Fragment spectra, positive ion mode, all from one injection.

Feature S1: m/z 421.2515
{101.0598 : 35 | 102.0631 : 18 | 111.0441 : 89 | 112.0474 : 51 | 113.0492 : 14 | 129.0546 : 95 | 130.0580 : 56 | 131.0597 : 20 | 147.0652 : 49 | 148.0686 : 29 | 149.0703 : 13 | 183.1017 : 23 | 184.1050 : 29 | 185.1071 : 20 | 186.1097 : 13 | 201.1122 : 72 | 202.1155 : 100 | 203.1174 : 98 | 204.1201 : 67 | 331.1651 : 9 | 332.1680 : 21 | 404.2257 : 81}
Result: Probably not a sample metabolite as such: magnesium adduct ion, MgC18H39NO8+. Confidence 0.69. RT = 577 s

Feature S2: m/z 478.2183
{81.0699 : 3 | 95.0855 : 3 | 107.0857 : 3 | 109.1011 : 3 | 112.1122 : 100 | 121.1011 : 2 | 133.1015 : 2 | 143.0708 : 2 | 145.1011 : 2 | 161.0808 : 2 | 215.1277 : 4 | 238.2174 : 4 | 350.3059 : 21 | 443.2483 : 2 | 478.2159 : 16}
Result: By mass alone: 112.1122 C7H14N+. Candidate ion formulas, none certain: C23H32N3O8+ (score 0.34, explains 82%). RT = 541 s

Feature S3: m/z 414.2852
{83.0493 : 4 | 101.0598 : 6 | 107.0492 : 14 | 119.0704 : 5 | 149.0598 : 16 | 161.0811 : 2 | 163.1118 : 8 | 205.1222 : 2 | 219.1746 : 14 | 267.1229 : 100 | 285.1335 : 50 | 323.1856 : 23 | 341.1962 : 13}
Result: Composition C22H40NO6+; not identified further. Some main peaks are unassigned, so the spectrum may be mixed. RT = 567 s

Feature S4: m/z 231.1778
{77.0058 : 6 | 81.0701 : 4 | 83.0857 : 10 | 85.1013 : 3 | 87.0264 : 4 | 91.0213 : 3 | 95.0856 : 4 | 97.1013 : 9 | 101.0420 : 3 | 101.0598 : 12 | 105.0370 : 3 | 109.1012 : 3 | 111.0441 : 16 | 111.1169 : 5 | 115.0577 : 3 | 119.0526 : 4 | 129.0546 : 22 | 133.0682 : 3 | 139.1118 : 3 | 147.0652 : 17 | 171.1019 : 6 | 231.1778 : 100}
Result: Composition C13H27OS+; not identified further. A better scan would help confirm this. RT = 593 s

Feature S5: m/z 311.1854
{111.0441 : 4 [C6H7O2+] | 153.0547 : 8 [C8H9O3+] | 181.0496 : 4 [C9H9O4+] | 181.1224 : 3 | 191.1068 : 5 [C12H15O2+] | 209.1173 : 100 [C12H17O3+] | 237.1123 : 82 [C13H17O4+ (C4H10O lost)] | 255.1228 : 15 [C13H19O5+ (C4H8 lost)] | 293.1754 : 8 [C17H25O4+ (H2O lost)] | 311.1862 : 4 [precursor]}
Result: Likely formula C17H26O5 ([M+H]+, ion C17H27O5+). Confidence 0.88. RT = 563 s

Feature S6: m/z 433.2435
{81.0701 : 3 | 83.0493 : 13 [C5H7O+] | 93.0700 : 3 | 95.0857 : 4 [C7H11+] | 97.0649 : 8 [C6H9O+] | 101.0598 : 28 [C5H9O2+] | 109.0650 : 3 | 109.1013 : 3 | 111.0442 : 92 [C6H7O2+] | 115.0755 : 26 [C6H11O2+] | 119.0860 : 3 | 121.1013 : 4 | 129.0547 : 65 [C6H9O3+] | 133.1012 : 3 | 135.0803 : 3 | 143.0705 : 72 [C7H11O3+] | 145.1013 : 3 | 147.0653 : 25 [C6H11O4+] | 161.0811 : 85 [C7H13O4+] | 183.1020 : 24 [C10H15O3+] | 201.1123 : 40 [C10H17O4+] | 215.1281 : 100 [C11H19O4+]}
Result: Likely formula C21H36O9 ([M+H]+, ion C21H37O9+). Confidence 0.74. RT = 536 s

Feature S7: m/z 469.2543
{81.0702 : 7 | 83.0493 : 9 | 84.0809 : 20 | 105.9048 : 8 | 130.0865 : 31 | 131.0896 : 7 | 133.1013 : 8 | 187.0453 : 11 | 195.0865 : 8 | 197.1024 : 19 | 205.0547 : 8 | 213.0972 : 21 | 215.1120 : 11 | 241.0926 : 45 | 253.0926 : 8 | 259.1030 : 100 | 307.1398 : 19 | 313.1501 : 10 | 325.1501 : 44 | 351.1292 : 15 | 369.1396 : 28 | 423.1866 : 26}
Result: Tentative composition C23H37N2O8+. Another ion of the same compound would help confirm this. RT = 576 s

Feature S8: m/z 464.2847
{83.0493 : 6 [C5H7O+] | 93.0700 : 3 | 95.0857 : 3 | 101.0598 : 100 [C5H9O2+] | 105.0702 : 3 | 107.0859 : 4 | 111.0442 : 49 [C6H7O2+] | 119.0857 : 3 | 129.0547 : 39 [C6H9O3+] | 143.0705 : 14 [C7H11O3+] | 145.1016 : 3 | 147.0654 : 17 [C6H11O4+] | 161.0812 : 18 [C7H13O4+] | 183.1019 : 14 [C10H15O3+] | 201.1122 : 33 [C10H17O4+] | 215.1280 : 26 [C11H19O4+] | 229.1059 : 7 | 247.1178 : 32 [C11H19O6+] | 301.1649 : 21 [C15H25O6+] | 361.1844 : 7 | 411.2162 : 3 | 429.2298 : 6}
Result: Tentative composition C22H42NO9+. A better scan would help confirm this. Confidence 0.64. RT = 533 s

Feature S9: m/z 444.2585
{83.0493 : 3 | 101.0598 : 13 [C5H9O2+] | 111.0442 : 35 [C6H7O2+] | 129.0547 : 41 [C6H9O3+] | 147.0653 : 28 [C6H11O4+] | 183.1017 : 23 [C10H15O3+] | 201.1122 : 100 [C10H17O4+] | 255.1593 : 7 [C14H23O4+] | 311.1489 : 4 | 329.1599 : 13 | 383.2074 : 3 | 401.2174 : 29}
Result: Tentative composition C20H39NNaO8+. Another ion of the same compound would help confirm this. Confidence 0.78. RT = 576 s

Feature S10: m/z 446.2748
{81.0701 : 20 [C6H9+] | 93.0701 : 16 [C7H9+] | 95.0492 : 16 [C6H7O+] | 95.0855 : 20 [C7H11+] | 101.0598 : 15 [C5H9O2+] | 105.0698 : 16 [C8H9+] | 107.0855 : 21 [C8H11+] | 109.0646 : 14 [C7H9O+] | 109.1012 : 15 [C8H13+] | 111.0441 : 32 [C6H7O2+] | 119.0856 : 18 [C9H11+] | 129.0547 : 39 [C6H9O3+] | 133.1012 : 17 [C10H13+] | 145.1011 : 17 [C11H13+] | 147.0654 : 22 [C6H11O4+] | 147.1167 : 14 [C11H15+] | 183.1027 : 15 | 201.1120 : 79 [C10H17O4+] | 401.2185 : 53 | 411.2080 : 14 | 429.2236 : 19 | 446.2750 : 100 [precursor]}
Result: Likely formula C22H36O8 ([M+NH4]+, ion C22H40NO8+). Confidence 0.89. RT = 593 s

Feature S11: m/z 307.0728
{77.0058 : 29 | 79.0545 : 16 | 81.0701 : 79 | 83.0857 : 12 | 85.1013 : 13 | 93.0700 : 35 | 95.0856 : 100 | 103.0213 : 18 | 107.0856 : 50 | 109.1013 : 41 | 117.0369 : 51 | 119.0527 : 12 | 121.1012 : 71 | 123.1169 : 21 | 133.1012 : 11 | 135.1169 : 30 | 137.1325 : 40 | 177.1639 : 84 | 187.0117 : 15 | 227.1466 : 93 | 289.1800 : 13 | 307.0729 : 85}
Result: By mass alone: 133.1012 C10H13+, 121.1012 C9H13+, 109.1013 C8H13+, 107.0856 C8H11+, 95.0856 C7H11+, 93.0700 C7H9+, 85.1013 C6H13+, 83.0857 C6H11+, 81.0701 C6H9+, 79.0545 C6H7+. RT = 550 s

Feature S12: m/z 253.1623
{81.0701 : 2 [C6H9+] | 93.0699 : 1 [C7H9+] | 95.0855 : 3 [C7H11+] | 105.0335 : 10 [C7H5O+] | 105.0699 : 1 [C8H9+] | 107.0856 : 3 [C8H11+] | 109.1013 : 2 [C8H13+] | 119.0856 : 2 [C9H11+] | 121.1012 : 3 [C9H13+] | 123.1168 : 1 [C9H15+] | 133.1013 : 2 [C10H13+] | 135.1169 : 1 [C10H15+] | 147.1168 : 3 [C11H15+] | 149.1326 : 1 [C11H17+] | 161.1325 : 2 [C12H17+ (C3H8OS lost)] | 163.0754 : 12 | 163.1482 : 1 [C12H19+ (C3H6OS lost)] | 175.1485 : 1 [C13H19+ (C2H6OS lost)] | 177.1640 : 2 [C13H21+ (C2H4OS lost)] | 203.1796 : 9 [C15H23+ (H2OS lost)] | 235.1701 : 2 | 253.1621 : 100 [precursor]}
Result: Tentative composition C15H25OS+. A better scan would help confirm this. Confidence 0.78. RT = 572 s

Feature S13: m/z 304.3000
{91.0542 : 47 [C7H7+] | 212.2372 : 28 [C14H30N+ (C7H8 lost)] | 304.2999 : 100 [precursor]}
Result: Benzododecinium, CCCCCCCCCCCC[N+](C)(C)Cc1ccccc1 or a close isomer (C21H38N, [M]+). Class: Benzene and substituted derivatives. Confidence 0.97. RT = 589 s.
Possible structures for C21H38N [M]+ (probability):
- Benzododecinium, CCCCCCCCCCCC[N+](C)(C)Cc1ccccc1, p=0.97
- none of these, p=0.03

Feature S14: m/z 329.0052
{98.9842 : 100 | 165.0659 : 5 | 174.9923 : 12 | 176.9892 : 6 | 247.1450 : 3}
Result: Tentative composition C9H19Cl3O4P+. What was isolated is the M+2 isotope of that ion. Confidence 0.70. RT = 567 s

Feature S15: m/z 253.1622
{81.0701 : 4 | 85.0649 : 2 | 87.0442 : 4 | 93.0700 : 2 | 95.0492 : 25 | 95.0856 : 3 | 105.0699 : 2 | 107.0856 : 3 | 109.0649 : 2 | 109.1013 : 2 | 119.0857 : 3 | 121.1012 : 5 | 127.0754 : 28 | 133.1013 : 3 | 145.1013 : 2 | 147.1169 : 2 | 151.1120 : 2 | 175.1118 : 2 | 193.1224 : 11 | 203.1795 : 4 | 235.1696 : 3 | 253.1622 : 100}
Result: By mass alone: 151.1120 C10H15O+, 147.1169 C11H15+, 133.1013 C10H13+, 121.1012 C9H13+, 119.0857 C9H11+, 109.1013 C8H13+, 109.0649 C7H9O+, 107.0856 C8H11+, 105.0699 C8H9+, 95.0856 C7H11+, 95.0492 C6H7O+, 93.0700 C7H9+, 85.0649 C5H9O+, 81.0701 C6H9+. RT = 542 s

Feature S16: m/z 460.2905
{81.0701 : 23 [C6H9+] | 95.0856 : 34 [C7H11+] | 98.0965 : 100 | 105.0700 : 23 [C8H9+] | 107.0855 : 31 [C8H11+] | 109.0648 : 20 [C7H9O+] | 109.1014 : 25 [C8H13+] | 111.0442 : 23 [C6H7O2+] | 119.0856 : 32 [C9H11+] | 121.1013 : 18 [C9H13+] | 123.0804 : 28 [C8H11O+] | 123.1167 : 17 [C9H15+] | 129.0546 : 28 [C6H9O3+] | 131.0858 : 18 [C10H11+] | 133.1010 : 24 [C10H13+] | 135.0806 : 19 [C9H11O+] | 145.1012 : 18 [C11H13+] | 149.0959 : 17 [C10H13O+] | 201.1122 : 40 [C10H17O4+] | 415.2351 : 24 | 442.3348 : 36 | 460.2915 : 56 [precursor]}
Result: Tentative composition C23H42NO8+. A better scan would help confirm this. Confidence 0.87. RT = 597 s

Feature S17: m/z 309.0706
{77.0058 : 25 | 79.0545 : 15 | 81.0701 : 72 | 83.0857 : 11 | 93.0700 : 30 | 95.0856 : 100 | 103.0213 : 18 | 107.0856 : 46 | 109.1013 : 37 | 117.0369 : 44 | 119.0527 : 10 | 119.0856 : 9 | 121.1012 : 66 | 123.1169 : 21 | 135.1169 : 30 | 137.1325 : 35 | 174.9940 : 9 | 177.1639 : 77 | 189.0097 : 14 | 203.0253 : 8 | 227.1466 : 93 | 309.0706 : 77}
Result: By mass alone: 107.0856 C8H11+, 95.0856 C7H11+, 93.0700 C7H9+, 83.0857 C6H11+, 81.0701 C6H9+, 79.0545 C6H7+. RT = 550 s

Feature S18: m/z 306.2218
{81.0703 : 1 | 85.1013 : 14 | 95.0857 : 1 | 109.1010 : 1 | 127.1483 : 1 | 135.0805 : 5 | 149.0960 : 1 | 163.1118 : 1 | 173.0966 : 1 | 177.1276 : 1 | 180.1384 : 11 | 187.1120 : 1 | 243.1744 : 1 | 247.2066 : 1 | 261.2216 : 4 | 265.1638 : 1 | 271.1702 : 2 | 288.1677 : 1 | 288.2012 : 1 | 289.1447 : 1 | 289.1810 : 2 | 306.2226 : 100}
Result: By mass alone: 127.1483 C9H19+, 109.1010 C8H13+, 95.0857 C7H11+, 85.1013 C6H13+, 81.0703 C6H9+. RT = 555 s

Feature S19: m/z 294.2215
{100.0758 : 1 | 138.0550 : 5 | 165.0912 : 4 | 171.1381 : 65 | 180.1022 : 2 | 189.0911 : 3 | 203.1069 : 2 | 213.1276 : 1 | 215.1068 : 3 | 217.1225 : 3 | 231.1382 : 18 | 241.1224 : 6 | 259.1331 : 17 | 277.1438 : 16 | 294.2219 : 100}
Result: Not annotated. RT = 552 s

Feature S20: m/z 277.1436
{91.0544 : 13 [C7H7+] | 93.0700 : 18 [C7H9+] | 105.0700 : 54 [C8H9+] | 107.0856 : 39 [C8H11+] | 108.0934 : 15 | 121.1012 : 24 [C9H13+] | 131.0857 : 61 [C10H11+] | 132.0936 : 15 [C10H12+•] | 135.0806 : 11 [C9H11O+] | 149.0963 : 35 [C10H13O+] | 150.1040 : 18 [C10H14O+•] | 165.0911 : 16 [C10H13O2+] | 171.1381 : 100 | 189.0912 : 14 [C12H13O2+ (C4H8O2 lost)] | 203.1065 : 13 [C13H15O2+ (C3H6O2 lost)] | 215.1070 : 13 [C14H15O2+ (C2H6O2 lost)] | 217.1224 : 19 [C14H17O2+ (C2H4O2 lost)] | 231.1382 : 57 [C15H19O2+ (CH2O2 lost)] | 235.1694 : 37 | 241.1226 : 19 [C16H17O2+ (2 H2O lost)] | 259.1334 : 41 [C16H19O3+ (H2O lost)] | 277.1444 : 19 [precursor]}
Result: Composition C16H21O4+; not identified further. Confidence 1.00. RT = 553 s

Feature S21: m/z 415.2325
{81.0702 : 15 [C6H9+] | 83.0495 : 23 [C5H7O+] | 95.0492 : 11 [C6H7O+] | 95.0858 : 15 [C7H11+] | 97.0646 : 12 [C6H9O+] | 101.0596 : 12 [C5H9O2+] | 105.0700 : 15 [C8H9+] | 107.0856 : 16 [C8H11+] | 109.1014 : 13 [C8H13+] | 111.0442 : 100 [C6H7O2+] | 115.0755 : 35 [C6H11O2+] | 119.0854 : 13 [C9H11+] | 129.0548 : 60 [C6H9O3+] | 133.1017 : 11 [C10H13+] | 135.0804 : 12 [C9H11O+] | 143.0706 : 60 [C7H11O3+] | 145.1013 : 11 [C11H13+] | 161.0812 : 58 [C7H13O4+] | 183.1021 : 31 [C10H15O3+] | 215.1278 : 75 [C11H19O4+] | 217.1232 : 11 [C14H17O2+] | 397.2421 : 20}
Result: Tentative composition C21H35O8+. Confidence 0.67. RT = 532 s

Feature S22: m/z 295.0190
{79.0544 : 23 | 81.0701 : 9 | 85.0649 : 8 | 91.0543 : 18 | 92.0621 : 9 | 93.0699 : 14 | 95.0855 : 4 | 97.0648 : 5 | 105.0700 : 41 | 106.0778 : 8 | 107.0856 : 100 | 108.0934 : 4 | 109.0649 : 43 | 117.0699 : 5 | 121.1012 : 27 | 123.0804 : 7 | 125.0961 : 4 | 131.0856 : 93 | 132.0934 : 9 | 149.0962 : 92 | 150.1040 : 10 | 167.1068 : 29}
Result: By mass alone: 93.0699 C7H9+, 91.0543 C7H7+, 85.0649 C5H9O+, 81.0701 C6H9+, 79.0544 C6H7+. RT = 557 s

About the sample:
Source given for the study: environmental samples
Mass spectrometer: Q Exactive
Study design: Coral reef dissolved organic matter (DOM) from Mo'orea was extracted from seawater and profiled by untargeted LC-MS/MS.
Method: Q Exactive LC-MS/MS, PPL extract
Material: seawater DOM (PPL extract)
Setting: coral reef, Mo'orea
Title: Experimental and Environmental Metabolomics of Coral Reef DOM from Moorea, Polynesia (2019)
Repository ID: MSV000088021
